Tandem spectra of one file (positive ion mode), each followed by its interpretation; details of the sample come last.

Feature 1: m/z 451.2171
102.054 [18%] = C4H8NO2+
110.069 [20%]
120.079 [100%] = C8H10N+
183.112 [43%] = C9H15N2O2+
201.121 [78%] = C9H17N2O3+
223.104 [16%] = C11H15N2O3+
229.117 [20%] = C10H17N2O4+
305.136 [13%]
323.142 [16%] = C15H21N3O5+•
436.233 [16%]
Assignment: Ion C21H31N4O7+, likely [M+H]+ of C21H30N4O7; structure open. Class: Polypeptides. Retention time: 188 s.
Possible structures for C21H30N4O7 [M+H]+ (probability): CC(C)C(NC(=O)C(N)CCC(=O)O)C(=O)NC(Cc1ccccc1)C(=O)NCC(=O)O (in silico) (0.14); CC(C)C(NC(=O)C(N)CCC(=O)O)C(=O)NCC(=O)NC(Cc1ccccc1)C(=O)O (in silico) (0.05); other (0.81)

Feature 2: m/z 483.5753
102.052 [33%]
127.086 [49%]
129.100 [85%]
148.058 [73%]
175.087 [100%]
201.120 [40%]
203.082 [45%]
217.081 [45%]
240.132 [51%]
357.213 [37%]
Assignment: Fragments with one fitting formula: 127.086 C6H11N2O+. Retention time: 188 s.

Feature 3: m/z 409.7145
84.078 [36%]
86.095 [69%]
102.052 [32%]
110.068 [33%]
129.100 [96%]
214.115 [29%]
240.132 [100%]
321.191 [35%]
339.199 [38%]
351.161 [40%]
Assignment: Fragments with one fitting formula: 86.095 C5H12N+. Retention time: 168 s.

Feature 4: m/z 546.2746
86.096 [18%] = C5H12N+
141.062 [27%]
148.058 [47%] = C5H10NO4+
159.074 [34%] = C6H11N2O3+
185.162 [49%] = C10H21N2O+
187.069 [100%] = C7H11N2O4+
213.156 [19%]
247.126 [42%] = C10H19N2O5+
272.154 [32%] = C7H22N5O6+
300.152 [98%] = C13H22N3O5+
Assignment: Ion C23H40N5O10+, likely [M+H]+ of C23H39N5O10; structure open. This scan alone may not settle the call. Retention time: 175 s.

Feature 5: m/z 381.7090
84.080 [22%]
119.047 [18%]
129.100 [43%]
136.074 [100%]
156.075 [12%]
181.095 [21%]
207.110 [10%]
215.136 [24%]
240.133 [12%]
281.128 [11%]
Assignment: Fragments with one fitting formula: 84.080 C5H10N+. Retention time: 161 s.

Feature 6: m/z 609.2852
86.097 [26%]
129.100 [44%] = C6H13N2O+
130.046 [25%]
136.076 [50%]
147.074 [100%] = C5H11N2O3+
193.095 [71%] = C10H13N2O2+
215.138 [39%] = C10H19N2O3+
221.091 [43%] = C11H13N2O3+
241.081 [46%]
258.106 [80%] = C10H16N3O5+
Assignment: Ion C27H41N6O10+, likely [M+H]+ of C27H40N6O10; structure open. Class: Polypeptides. This scan alone may not settle the call. Retention time: 183 s.
Possible structures for C27H40N6O10 [M+H]+ (probability): CC(C)CC(NC(=O)C(Cc1ccc(O)cc1)NC(=O)CN)C(=O)NC(CCC(=O)O)C(=O)NC(CCC(N)=O)C(=O)O (in silico) (0.12); other (0.88)

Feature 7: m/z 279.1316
91.053 [100%] = C7H7+
93.043 [5%] = C5H5N2+
107.048 [20%] = C7H7O+
110.071 [23%]
116.073 [12%]
119.049 [40%] = C8H7O+
136.074 [86%] = C8H10NO+
137.078 [7%]
196.076 [6%]
218.108 [10%]
Assignment: Tentatively tyrosyl-proline, NC(Cc1ccc(O)cc1)C(=O)N1CCCC1C(=O)O or a related isomer (C14H18N2O4, [M+H]+). Class: Carboxylic acids and derivatives. Retention time: 154 s.
Possible structures for C14H18N2O4 [M+H]+ (probability): tyrosyl-proline, NC(Cc1ccc(O)cc1)C(=O)N1CCCC1C(=O)O (0.58); other (0.42)

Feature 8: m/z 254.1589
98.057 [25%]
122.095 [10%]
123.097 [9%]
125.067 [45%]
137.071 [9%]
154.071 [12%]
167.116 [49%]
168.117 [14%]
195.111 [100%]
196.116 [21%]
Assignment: Best ion formula, uncertain: C10H24NO6+. This spectrum alone may not be enough to confirm it. Retention time: 62 s.

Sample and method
Species: Mus musculus
Instrument: maXis
Preparation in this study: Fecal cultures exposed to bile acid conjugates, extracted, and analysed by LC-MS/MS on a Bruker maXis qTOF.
Material: fecal culture
Dose: 5 uM
Method: LC-MS maXis
Treatment: Leu-conjugated bile acid
Data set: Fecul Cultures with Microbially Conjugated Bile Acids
Keywords: Bile acid
MassIVE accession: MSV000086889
